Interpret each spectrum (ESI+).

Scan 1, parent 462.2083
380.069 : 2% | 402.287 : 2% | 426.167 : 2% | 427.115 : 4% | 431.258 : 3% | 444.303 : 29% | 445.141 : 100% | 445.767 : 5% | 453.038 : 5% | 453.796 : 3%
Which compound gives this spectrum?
The ion is C24H32NO8+. This ion alone may not settle the call. Much of the strong signal is not assigned to this ion. Eluted at 7.9 min.

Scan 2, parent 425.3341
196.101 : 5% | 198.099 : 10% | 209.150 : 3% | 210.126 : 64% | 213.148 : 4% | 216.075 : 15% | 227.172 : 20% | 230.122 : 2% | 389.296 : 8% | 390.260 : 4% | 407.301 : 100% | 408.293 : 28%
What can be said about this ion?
Ion formula probably C24H45N2O4+. A better scan would help confirm this. (p = 0.89). Eluted at 8.9 min.
Peak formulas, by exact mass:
  407.301 C24H41NO4+•
  210.126 C15H16N+

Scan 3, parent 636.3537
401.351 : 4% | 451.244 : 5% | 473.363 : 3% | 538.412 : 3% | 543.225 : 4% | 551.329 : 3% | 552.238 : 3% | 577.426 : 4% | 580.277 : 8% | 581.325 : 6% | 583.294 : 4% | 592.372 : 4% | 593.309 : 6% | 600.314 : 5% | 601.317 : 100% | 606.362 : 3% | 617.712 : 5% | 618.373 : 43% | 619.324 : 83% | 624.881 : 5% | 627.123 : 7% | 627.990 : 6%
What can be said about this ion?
Ion formula probably C30H54NO13+. A better scan would help confirm this. Eluted at 9.2 min.

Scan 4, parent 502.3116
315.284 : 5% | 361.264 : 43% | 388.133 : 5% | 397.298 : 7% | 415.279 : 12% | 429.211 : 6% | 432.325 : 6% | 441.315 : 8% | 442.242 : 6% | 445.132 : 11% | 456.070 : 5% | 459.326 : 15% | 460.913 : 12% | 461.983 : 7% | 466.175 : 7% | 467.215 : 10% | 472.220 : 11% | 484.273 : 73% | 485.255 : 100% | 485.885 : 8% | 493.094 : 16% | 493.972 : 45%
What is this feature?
Ion formula probably C29H44NO6+. A better scan would help confirm this. Much of the strong signal is not assigned to this ion. Eluted at 7.5 min.

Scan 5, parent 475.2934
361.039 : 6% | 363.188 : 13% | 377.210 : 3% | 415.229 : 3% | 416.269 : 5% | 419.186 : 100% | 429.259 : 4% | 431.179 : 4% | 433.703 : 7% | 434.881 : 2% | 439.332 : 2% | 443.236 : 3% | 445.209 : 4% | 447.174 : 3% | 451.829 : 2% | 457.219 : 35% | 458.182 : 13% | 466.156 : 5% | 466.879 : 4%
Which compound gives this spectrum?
Ion formula probably C28H44O4P+. A better scan would help confirm this. Much of the strong signal is not assigned to this ion. Eluted at 7.8 min.

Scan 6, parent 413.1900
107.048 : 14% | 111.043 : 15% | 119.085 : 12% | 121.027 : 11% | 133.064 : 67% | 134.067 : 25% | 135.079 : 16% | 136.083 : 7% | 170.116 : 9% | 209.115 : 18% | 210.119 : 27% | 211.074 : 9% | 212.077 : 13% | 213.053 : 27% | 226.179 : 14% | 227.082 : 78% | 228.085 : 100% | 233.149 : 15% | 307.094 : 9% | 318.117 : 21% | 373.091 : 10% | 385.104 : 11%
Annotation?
Ion formula probably C22H30NaO6+. (p = 0.66). Eluted at 9.1 min.
Peak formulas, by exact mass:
  233.149 C13H22NaO2+
  213.053 C13H9O3+
  211.074 C14H11O2+
  209.115 C12H17O3+
  135.079 C9H11O+
  133.064 C9H9O+
  121.027 C7H5O2+
  119.085 C9H11+
  111.043 C6H7O2+
  107.048 C7H7O+

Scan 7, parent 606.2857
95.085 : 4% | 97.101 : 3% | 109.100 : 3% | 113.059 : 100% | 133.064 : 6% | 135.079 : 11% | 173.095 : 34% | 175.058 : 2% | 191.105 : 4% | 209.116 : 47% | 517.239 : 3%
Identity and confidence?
C31H44NO11+; most likely C31H40O11 as [M+NH4]+. No structure assigned. (p = 0.80). Eluted at 9.1 min.
Peak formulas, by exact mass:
  209.116 C12H17O3+
  173.095 C12H13O+
  135.079 C9H11O+
  133.064 C9H9O+
  113.059 C6H9O2+
  95.085 C7H11+

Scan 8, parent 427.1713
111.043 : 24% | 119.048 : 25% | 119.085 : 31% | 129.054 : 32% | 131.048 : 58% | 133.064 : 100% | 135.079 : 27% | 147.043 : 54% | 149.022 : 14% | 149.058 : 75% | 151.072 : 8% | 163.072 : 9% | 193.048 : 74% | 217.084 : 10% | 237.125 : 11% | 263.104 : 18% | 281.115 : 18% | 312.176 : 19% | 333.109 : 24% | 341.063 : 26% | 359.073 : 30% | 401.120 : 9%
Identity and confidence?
Ion formula probably C24H27O7+. This ion alone may not settle the call. (p = 0.58). Eluted at 7.5 min.
Peak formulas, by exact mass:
  341.063 C18H13O7+
  333.109 C21H17O4+
  281.115 C18H17O3+
  263.104 C18H15O2+
  237.125 C17H17O+
  217.084 C13H13O3+
  193.048 C10H9O4+
  149.058 C9H9O2+
  149.022 C8H5O3+
  147.043 C9H7O2+
  135.079 C9H11O+
  133.064 C9H9O+
  131.048 C9H7O+
  129.054 C6H9O3+
  119.085 C9H11+
  119.048 C8H7O+
  111.043 C6H7O2+

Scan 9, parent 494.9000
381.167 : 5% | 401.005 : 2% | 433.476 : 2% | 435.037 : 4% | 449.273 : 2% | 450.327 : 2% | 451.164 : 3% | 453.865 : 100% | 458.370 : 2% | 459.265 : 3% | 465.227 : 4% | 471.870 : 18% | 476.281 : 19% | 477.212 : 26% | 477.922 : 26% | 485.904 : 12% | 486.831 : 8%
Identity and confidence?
Reads as inorganic or metal-containing ion. A better scan would help confirm this. (p = 0.78). Eluted at 7.0 min.

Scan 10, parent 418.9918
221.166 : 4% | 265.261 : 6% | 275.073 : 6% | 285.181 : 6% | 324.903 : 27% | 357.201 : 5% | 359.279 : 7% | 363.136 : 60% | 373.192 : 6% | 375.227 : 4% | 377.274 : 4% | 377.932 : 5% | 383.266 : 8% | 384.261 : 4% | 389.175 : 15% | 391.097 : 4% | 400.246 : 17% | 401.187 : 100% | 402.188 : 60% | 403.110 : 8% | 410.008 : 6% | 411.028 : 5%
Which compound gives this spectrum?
Reads as inorganic or metal-containing ion. A better scan would help confirm this. (p = 0.78). Eluted at 7.4 min.

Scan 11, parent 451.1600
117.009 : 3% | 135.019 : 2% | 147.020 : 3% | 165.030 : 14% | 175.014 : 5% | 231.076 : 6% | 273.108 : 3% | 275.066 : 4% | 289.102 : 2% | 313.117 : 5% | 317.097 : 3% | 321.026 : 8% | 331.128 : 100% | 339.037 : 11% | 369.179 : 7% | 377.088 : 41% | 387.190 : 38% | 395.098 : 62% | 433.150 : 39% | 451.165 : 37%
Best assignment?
Mass differences fit H2O to 433.150, C4H8 to 395.098. Ranked ion formulas (unconfirmed): C19H33O8P2+ (score 0.69, explains 97%). The first would be C19H32O8P2 as [M+H]+. Assuming C19H33O8P2+: peaks explained: 433.150 C19H31O7P2+, 395.098 C15H25O8P2+, 377.088 C15H23O7P2+, 369.179 C19H30O5P+, 339.037 C11H17O8P2+, 321.026 C11H15O7P2+, 313.117 C15H22O5P+, 231.076 C10H16O4P+, 175.014 C6H8O4P+, 165.030 C5H10O4P+. Eluted at 8.6 min.

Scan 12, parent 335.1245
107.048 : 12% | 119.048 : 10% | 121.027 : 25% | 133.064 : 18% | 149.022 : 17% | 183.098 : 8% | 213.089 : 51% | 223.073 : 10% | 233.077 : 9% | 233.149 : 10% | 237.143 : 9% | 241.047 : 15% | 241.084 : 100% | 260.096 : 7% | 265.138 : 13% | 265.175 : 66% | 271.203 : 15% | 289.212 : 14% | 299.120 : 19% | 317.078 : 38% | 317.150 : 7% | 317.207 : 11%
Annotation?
Ion formula probably C21H19O4+. (p = 0.59). Eluted at 9.3 min.
Peak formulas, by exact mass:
  241.084 C15H13O3+
  241.047 C14H9O4+
  223.073 C15H11O2+
  213.089 C14H13O2+
  149.022 C8H5O3+
  133.064 C9H9O+
  121.027 C7H5O2+
  119.048 C8H7O+
  107.048 C7H7O+

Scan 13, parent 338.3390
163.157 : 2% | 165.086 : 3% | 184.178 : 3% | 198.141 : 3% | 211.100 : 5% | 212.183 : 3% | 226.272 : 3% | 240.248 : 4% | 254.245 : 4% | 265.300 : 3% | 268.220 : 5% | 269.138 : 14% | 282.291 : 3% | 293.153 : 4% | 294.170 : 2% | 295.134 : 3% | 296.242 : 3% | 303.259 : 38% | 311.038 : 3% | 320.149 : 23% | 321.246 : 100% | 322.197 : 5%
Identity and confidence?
The ion is C22H44NO+. A better scan would help confirm this. Much of the strong signal is not assigned to this ion. Eluted at 7.2 min.

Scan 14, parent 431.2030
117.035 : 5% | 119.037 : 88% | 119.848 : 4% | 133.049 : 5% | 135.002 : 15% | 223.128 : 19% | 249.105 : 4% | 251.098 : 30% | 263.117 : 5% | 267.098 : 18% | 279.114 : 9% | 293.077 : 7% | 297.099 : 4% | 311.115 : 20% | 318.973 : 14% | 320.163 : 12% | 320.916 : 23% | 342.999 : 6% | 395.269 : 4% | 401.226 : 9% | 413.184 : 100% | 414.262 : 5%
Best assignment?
The ion is C24H31O7+. A better scan would help confirm this. Much of the strong signal is not assigned to this ion. Eluted at 8.8 min.

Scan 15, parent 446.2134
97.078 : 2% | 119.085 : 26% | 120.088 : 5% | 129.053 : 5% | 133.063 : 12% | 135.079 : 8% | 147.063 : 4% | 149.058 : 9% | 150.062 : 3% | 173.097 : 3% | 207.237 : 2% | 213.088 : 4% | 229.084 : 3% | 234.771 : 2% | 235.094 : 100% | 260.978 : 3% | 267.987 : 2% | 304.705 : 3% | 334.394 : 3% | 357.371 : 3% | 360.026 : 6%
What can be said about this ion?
C24H32NO7+; most likely C24H28O7 as [M+NH4]+. No structure assigned. (p = 0.73). Eluted at 9.1 min.
Peak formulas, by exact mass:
  235.094 C13H15O4+
  149.058 C9H9O2+
  135.079 C9H11O+
  133.063 C9H9O+
  129.053 C6H9O3+
  119.085 C9H11+

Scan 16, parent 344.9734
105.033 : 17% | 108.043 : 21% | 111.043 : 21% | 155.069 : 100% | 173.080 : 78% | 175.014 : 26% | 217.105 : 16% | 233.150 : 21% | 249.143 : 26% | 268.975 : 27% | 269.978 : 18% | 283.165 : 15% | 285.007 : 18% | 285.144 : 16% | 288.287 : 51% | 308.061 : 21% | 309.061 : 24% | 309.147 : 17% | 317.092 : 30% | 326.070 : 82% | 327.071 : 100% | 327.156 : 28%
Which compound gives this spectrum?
Fragments with one fitting formula: 111.043 C6H7O2+, 108.043 C6H6NO+. Eluted at 8.3 min.

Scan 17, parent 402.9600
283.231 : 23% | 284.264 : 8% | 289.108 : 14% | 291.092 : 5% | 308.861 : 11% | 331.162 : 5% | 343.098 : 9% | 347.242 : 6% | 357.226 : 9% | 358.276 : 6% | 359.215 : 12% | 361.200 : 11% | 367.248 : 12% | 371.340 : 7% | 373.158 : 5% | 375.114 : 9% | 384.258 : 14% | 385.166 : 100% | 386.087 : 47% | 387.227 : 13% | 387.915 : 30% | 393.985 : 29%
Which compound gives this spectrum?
Reads as inorganic or metal-containing ion. A better scan would help confirm this. (p = 0.78). Eluted at 7.1 min.

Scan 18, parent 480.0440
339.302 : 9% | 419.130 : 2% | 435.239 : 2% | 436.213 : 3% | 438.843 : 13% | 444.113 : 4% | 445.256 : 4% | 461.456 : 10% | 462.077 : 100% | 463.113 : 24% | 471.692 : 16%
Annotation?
Reads as inorganic or metal-containing ion. A better scan would help confirm this. (p = 0.78). Eluted at 7.3 min.

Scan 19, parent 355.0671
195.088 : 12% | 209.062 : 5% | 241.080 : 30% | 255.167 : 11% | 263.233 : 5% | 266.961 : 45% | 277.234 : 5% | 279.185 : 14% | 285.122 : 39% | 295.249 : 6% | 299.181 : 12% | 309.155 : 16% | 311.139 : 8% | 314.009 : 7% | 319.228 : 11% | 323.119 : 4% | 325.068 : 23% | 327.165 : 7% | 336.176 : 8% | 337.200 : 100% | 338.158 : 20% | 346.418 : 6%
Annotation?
Reads as siloxane background ion. A better scan would help confirm this. (p = 0.93). Eluted at 7.2 min.

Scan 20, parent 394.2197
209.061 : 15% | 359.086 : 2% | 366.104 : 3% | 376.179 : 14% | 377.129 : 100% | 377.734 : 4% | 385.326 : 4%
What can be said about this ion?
The ion is C21H32NO6+. A better scan would help confirm this. Much of the strong signal is not assigned to this ion. Eluted at 7.3 min.

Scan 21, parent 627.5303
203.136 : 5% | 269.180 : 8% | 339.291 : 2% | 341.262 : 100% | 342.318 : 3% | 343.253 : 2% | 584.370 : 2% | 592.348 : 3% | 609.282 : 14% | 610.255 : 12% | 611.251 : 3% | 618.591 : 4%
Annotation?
The ion is C41H71O4+. A better scan would help confirm this. Much of the strong signal is not assigned to this ion. Eluted at 9.0 min.

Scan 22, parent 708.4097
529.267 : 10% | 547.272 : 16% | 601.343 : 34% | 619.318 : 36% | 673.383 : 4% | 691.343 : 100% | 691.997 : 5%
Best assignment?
The ion is C34H62NO14+. A better scan would help confirm this. Much of the strong signal is not assigned to this ion. Eluted at 9.2 min.

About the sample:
Species: Homo sapiens
MS platform: LTQ Orbitrap Velos
Preparation in this study: Lipids extracted from infected cells; LC-MS on LTQ Orbitrap Velos in positive ionization mode.
Study design: Lipidomics of human 2B4 cells mock-infected or infected with icSARS-CoV or the icSARS-CoV delta ORF6 mutant at MOI 5. Cells were harvested over a time course from 0 to 72 h post-infection, with replicates per group.
Run details: material: cells; time: 48 h post-infection; method: lipidomics, positive ionization, LTQ Orbitrap Velos; dose: MOI 5; strain: 2B4; treatment: icSARS-CoV delta ORF6 mutant infection
Title: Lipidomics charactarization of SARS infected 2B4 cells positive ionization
